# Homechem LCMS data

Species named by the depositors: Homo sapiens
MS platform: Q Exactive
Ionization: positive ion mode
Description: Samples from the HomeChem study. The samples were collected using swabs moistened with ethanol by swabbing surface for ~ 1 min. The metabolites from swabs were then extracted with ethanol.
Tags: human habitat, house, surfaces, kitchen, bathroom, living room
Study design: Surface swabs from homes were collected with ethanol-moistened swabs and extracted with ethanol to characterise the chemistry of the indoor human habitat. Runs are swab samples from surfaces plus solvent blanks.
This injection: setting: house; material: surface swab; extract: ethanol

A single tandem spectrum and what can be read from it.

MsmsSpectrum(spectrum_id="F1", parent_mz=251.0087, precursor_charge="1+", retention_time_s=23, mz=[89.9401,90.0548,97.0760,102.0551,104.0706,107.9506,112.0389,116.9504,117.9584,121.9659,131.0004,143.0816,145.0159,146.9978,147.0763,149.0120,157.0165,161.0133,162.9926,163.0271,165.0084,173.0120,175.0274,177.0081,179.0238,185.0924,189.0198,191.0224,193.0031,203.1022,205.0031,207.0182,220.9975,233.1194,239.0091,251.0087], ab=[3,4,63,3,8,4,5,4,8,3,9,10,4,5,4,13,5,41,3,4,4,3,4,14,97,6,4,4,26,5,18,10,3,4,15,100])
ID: Probably not a sample metabolite as such: iron adduct ion, FeC6H13NO6+. Confidence 0.68.
